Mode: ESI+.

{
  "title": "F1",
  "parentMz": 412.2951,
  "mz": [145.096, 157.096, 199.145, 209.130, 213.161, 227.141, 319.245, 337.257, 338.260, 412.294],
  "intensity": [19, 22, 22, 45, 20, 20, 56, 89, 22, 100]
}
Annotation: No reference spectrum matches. No formula scored well. Elutes at 9.2 min. CE 15.

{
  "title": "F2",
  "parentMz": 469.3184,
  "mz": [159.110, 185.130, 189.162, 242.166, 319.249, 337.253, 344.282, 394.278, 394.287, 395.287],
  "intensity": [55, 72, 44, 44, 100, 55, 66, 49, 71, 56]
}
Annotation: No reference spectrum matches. No formula scored well. Losses from the precursor: C2H5NO2 to 394.287. Elutes at 9.0 min. CE 15.

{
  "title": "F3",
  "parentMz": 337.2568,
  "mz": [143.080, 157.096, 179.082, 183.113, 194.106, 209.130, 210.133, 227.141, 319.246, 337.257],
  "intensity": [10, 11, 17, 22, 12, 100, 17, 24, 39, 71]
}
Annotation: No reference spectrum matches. Formula candidates: C18H33N4O2+, score 0.62. If right, neutral C18H32N4O2, [M+H]+. Assuming C18H33N4O2+: fragment formulas: 319.246 C18H31N4O+, 209.130 C11H17N2O2+, 183.113 C9H15N2O2+, 179.082 C9H11N2O2+, 157.096 C7H13N2O2+, 143.080 C6H11N2O2+. Losses from the precursor: H2O to 319.246. Elutes at 9.2 min. CE 15.

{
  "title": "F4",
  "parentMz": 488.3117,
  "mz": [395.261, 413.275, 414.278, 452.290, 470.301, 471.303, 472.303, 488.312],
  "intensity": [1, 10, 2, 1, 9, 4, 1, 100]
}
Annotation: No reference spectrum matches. Formula candidates: C27H42N3O5+, score 0.47. Losses from the precursor: H2O to 470.301, C2H5NO2 to 413.275. Elutes at 9.1 min. CE 15.

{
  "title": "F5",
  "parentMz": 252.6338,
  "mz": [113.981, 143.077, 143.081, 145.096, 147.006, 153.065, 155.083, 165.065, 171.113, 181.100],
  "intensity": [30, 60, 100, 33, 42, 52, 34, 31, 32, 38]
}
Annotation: Likely multiply charged ion. This ion alone may not settle the call. Elutes at 9.1 min. CE 15.

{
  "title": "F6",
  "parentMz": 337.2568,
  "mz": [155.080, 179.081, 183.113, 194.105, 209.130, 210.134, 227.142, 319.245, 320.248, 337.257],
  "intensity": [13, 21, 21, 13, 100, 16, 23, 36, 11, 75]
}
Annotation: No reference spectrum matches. Formula candidates: C18H33N4O2+, score 0.62. If right, neutral C18H32N4O2, [M+H]+. Assuming C18H33N4O2+: assigned ions: 319.245 C18H31N4O+, 209.130 C11H17N2O2+, 183.113 C9H15N2O2+, 179.081 C9H11N2O2+, 155.080 C7H11N2O2+. Losses from the precursor: H2O to 319.245. Elutes at 9.2 min. CE 15.

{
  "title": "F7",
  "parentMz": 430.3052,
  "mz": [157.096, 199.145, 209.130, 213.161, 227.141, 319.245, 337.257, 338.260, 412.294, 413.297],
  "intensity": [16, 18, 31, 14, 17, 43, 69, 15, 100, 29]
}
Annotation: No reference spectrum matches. No formula scored well. Losses from the precursor: H2O to 412.294. Elutes at 9.2 min. CE 15.

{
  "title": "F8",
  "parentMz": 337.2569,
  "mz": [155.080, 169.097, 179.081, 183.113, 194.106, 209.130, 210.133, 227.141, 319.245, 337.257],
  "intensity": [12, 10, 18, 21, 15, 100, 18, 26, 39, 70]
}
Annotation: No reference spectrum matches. Formula candidates: C18H33N4O2+, score 0.70. If right, neutral C18H32N4O2, [M+H]+. Assuming C18H33N4O2+: assigned ions: 319.245 C18H31N4O+, 209.130 C11H17N2O2+, 183.113 C9H15N2O2+, 179.081 C9H11N2O2+, 169.097 C8H13N2O2+, 155.080 C7H11N2O2+. Losses from the precursor: H2O to 319.245. Elutes at 9.2 min. CE 15.

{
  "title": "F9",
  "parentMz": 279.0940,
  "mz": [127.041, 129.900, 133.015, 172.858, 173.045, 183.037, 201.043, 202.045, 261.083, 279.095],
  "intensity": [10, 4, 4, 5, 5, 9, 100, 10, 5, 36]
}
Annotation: Composition C18H16OP+; not identified further. A better scan would help confirm this. Some main peaks are unassigned, so the spectrum may be mixed. Elutes at 9.1 min. CE 15.

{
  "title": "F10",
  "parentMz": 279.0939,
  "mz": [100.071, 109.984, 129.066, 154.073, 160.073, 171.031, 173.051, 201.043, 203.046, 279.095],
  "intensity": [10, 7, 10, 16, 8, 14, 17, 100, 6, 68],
  "ion": ["", "", "", "", "", "", "", "C12H10OP+", "", "precursor"]
}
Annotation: [M+H]+ of C18H15OP; best candidate, uncertain: Triphenylphosphine oxide, O=P(c1ccccc1)(c1ccccc1)c1ccccc1. Elutes at 9.0 min. CE 15.
Possible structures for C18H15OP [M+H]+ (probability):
  Triphenylphosphine oxide, O=P(c1ccccc1)(c1ccccc1)c1ccccc1: 62%
  not listed: 38%

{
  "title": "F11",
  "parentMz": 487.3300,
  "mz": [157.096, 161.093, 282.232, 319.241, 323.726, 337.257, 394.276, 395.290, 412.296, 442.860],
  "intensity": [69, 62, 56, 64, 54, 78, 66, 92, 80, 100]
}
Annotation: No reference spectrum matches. No formula scored well. Losses from the precursor: C2H5NO2 to 412.296. Elutes at 9.0 min. CE 15.

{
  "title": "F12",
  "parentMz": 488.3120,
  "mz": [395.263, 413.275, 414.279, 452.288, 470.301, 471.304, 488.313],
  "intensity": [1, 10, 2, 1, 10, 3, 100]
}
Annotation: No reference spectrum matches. Formula candidates: C25H47NO6P+, score 0.62; C27H42N3O5+, score 0.24; C23H48NNaO6P+, score 0.09. If right, neutral C25H46NO6P, [M+H]+. Assuming C25H47NO6P+: peaks explained: 470.301 C25H45NO5P+, 452.288 C25H43NO4P+. Losses from the precursor: H2O to 470.301, C2H5NO2 to 413.275. Elutes at 9.2 min. CE 15.

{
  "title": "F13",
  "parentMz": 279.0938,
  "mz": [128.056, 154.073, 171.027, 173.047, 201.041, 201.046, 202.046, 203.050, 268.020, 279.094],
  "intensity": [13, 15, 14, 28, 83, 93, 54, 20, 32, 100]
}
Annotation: [M+H]+ of C18H15OP; best candidate, uncertain: Triphenylphosphine oxide, O=P(c1ccccc1)(c1ccccc1)c1ccccc1. Some main peaks are unassigned, so the spectrum may be mixed. Elutes at 9.1 min. CE 15.

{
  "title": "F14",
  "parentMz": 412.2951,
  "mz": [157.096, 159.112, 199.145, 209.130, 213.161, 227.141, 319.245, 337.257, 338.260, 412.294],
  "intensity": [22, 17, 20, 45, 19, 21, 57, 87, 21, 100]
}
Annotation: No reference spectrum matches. No formula scored well. Elutes at 9.2 min. CE 15.

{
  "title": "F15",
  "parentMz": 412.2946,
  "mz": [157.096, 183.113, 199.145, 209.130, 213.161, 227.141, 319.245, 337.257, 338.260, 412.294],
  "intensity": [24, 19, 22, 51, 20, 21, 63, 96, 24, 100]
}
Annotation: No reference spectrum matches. No formula scored well. Elutes at 9.2 min. CE 15.

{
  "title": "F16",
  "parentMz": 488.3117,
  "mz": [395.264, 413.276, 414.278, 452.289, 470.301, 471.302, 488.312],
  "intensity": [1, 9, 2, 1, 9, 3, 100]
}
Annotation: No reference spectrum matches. Formula candidates: C27H42N3O5+, score 0.30. Losses from the precursor: H2O to 470.301, 2 H2O to 452.289, C2H5NO2 to 413.276. Elutes at 9.1 min. CE 15.

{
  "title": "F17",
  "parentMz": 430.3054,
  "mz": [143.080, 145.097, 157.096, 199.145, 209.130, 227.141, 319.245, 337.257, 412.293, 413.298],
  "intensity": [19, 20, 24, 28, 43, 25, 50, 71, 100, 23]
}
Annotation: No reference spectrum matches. Formula candidates: C25H40N3O3+, score 0.68. If right, neutral C25H39N3O3, [M+H]+. Assuming C25H40N3O3+: assigned ions: 412.293 C25H38N3O2+, 227.141 C16H19O+, 157.096 C7H13N2O2+, 145.097 C6H13N2O2+, 143.080 C6H11N2O2+. Losses from the precursor: H2O to 412.293. Elutes at 9.1 min. CE 15.

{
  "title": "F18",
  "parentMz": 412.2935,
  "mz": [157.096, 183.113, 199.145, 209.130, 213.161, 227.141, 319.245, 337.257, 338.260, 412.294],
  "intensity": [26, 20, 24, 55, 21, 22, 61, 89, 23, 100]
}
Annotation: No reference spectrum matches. No formula scored well. Elutes at 9.1 min. CE 15.

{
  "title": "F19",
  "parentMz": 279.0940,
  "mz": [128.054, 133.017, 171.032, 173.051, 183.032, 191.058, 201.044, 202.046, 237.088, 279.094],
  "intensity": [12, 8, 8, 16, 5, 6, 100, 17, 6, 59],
  "ion": ["", "", "", "", "", "", "C12H10OP+", "", "", "precursor"]
}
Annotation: Likely formula C18H15OP ([M+H]+, ion C18H16OP+). Class: Benzene and substituted derivatives. A better scan would help confirm this. Elutes at 9.1 min. CE 15.
Possible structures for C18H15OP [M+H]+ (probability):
  Triphenylphosphine oxide, O=P(c1ccccc1)(c1ccccc1)c1ccccc1: 10%
  not listed: 90%

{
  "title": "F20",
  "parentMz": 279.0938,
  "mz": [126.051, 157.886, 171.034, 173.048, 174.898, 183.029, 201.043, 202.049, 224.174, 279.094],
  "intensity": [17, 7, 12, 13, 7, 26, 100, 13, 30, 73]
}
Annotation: Composition C18H16OP+; not identified further. Some main peaks are unassigned, so the spectrum may be mixed. Elutes at 9.1 min. CE 15.

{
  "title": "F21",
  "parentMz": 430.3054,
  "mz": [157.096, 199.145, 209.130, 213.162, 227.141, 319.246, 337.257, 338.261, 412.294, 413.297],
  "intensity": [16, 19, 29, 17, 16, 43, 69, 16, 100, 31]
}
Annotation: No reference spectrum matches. Formula candidates: C25H40N3O3+, score 0.66. If right, neutral C25H39N3O3, [M+H]+. Assuming C25H40N3O3+: fragment formulas: 412.294 C25H38N3O2+, 227.141 C16H19O+, 213.162 C16H21+, 157.096 C7H13N2O2+. Losses from the precursor: H2O to 412.294. Elutes at 9.2 min. CE 15.

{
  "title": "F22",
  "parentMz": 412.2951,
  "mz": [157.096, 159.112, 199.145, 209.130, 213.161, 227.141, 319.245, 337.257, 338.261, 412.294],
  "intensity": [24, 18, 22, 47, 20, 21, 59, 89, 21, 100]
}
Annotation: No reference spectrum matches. No formula scored well. Elutes at 9.2 min. CE 15.

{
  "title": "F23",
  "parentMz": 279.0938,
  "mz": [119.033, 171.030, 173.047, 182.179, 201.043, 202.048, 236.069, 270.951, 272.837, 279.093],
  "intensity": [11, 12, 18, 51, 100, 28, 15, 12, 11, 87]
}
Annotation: [M+H]+ of C18H15OP; best candidate, uncertain: Triphenylphosphine oxide, O=P(c1ccccc1)(c1ccccc1)c1ccccc1. Elutes at 9.1 min. CE 15.

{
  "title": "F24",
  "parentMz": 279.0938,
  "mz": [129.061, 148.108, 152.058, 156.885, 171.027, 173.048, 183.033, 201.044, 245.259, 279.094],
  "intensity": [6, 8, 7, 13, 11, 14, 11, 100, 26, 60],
  "ion": ["", "", "", "", "", "", "", "C12H10OP+", "", "precursor"]
}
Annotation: [M+H]+ of C18H15OP; best candidate, uncertain: Triphenylphosphine oxide, O=P(c1ccccc1)(c1ccccc1)c1ccccc1. Class: Benzene and substituted derivatives. Elutes at 9.1 min. CE 15.
Possible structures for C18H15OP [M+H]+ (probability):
  Triphenylphosphine oxide, O=P(c1ccccc1)(c1ccccc1)c1ccccc1: 62%
  not listed: 38%

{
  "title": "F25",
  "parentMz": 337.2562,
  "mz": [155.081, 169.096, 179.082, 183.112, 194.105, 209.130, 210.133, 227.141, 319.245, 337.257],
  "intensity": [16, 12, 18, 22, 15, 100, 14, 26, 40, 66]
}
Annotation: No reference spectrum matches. Formula candidates: C18H33N4O2+, score 0.57. If right, neutral C18H32N4O2, [M+H]+. Assuming C18H33N4O2+: assigned ions: 319.245 C18H31N4O+, 209.130 C11H17N2O2+, 183.112 C9H15N2O2+, 179.082 C9H11N2O2+, 169.096 C8H13N2O2+, 155.081 C7H11N2O2+. Losses from the precursor: H2O to 319.245. Elutes at 9.1 min. CE 15.

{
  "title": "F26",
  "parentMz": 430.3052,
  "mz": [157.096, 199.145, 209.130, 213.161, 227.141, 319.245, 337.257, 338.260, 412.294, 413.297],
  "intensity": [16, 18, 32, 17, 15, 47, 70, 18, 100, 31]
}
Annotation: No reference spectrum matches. No formula scored well. Losses from the precursor: H2O to 412.294. Elutes at 9.2 min. CE 15.

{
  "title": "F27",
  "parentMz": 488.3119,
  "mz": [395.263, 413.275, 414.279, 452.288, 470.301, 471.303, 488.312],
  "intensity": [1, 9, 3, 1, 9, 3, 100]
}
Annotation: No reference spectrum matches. Formula candidates: C27H42N3O5+, score 0.45; C23H48NNaO6P+, score 0.11. Losses from the precursor: H2O to 470.301, 2 H2O to 452.288. Elutes at 9.2 min. CE 15.

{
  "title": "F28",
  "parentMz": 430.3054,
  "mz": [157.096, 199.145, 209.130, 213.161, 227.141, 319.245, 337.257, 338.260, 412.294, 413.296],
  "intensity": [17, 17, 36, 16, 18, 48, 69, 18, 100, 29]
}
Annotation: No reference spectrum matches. No formula scored well. Losses from the precursor: H2O to 412.294. Elutes at 9.1 min. CE 15.

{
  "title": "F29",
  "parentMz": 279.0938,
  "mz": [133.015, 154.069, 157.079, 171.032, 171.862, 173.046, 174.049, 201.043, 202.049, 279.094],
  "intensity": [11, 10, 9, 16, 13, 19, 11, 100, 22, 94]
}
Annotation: [M+H]+ of C18H15OP; best candidate, uncertain: Triphenylphosphine oxide, O=P(c1ccccc1)(c1ccccc1)c1ccccc1. Some main peaks are unassigned, so the spectrum may be mixed. Elutes at 9.1 min. CE 15.

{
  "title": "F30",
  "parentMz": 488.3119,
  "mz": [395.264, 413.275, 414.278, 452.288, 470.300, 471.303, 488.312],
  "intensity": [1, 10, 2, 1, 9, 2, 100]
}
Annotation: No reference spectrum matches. Formula candidates: C25H47NO6P+, score 0.61; C27H42N3O5+, score 0.27; C23H48NNaO6P+, score 0.10. If right, neutral C25H46NO6P, [M+H]+. Assuming C25H47NO6P+: main product ions: 470.300 C25H45NO5P+, 452.288 C25H43NO4P+. Losses from the precursor: H2O to 470.300, 2 H2O to 452.288. Elutes at 9.2 min. CE 15.

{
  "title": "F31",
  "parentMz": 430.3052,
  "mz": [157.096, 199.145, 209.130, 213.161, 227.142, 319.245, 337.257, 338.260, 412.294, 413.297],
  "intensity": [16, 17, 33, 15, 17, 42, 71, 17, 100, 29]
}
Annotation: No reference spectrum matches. No formula scored well. Losses from the precursor: H2O to 412.294. Elutes at 9.2 min. CE 15.

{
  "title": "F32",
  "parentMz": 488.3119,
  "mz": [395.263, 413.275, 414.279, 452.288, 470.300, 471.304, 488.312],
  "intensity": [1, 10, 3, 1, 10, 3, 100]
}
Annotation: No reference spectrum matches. Formula candidates: C25H47NO6P+, score 0.62; C27H42N3O5+, score 0.25; C23H48NNaO6P+, score 0.09. If right, neutral C25H46NO6P, [M+H]+. Assuming C25H47NO6P+: assigned ions: 470.300 C25H45NO5P+, 452.288 C25H43NO4P+. Losses from the precursor: H2O to 470.300. Elutes at 9.2 min. CE 15.

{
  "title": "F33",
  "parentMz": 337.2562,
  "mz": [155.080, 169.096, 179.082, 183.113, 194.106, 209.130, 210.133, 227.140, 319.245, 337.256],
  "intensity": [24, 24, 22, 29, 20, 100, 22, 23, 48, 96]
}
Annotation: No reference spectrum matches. Formula candidates: C18H33N4O2+, score 0.56. If right, neutral C18H32N4O2, [M+H]+. Assuming C18H33N4O2+: fragments: 319.245 C18H31N4O+, 209.130 C11H17N2O2+, 183.113 C9H15N2O2+, 179.082 C9H11N2O2+, 169.096 C8H13N2O2+, 155.080 C7H11N2O2+. Losses from the precursor: H2O to 319.245. Elutes at 9.1 min. CE 15.

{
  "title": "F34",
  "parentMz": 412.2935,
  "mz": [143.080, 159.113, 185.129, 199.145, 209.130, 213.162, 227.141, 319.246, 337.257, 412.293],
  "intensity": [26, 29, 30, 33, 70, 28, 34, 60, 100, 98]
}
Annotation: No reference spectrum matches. No formula scored well. Elutes at 9.1 min. CE 15.

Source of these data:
Mass spectrometer: Waters SYNAPT G2-S
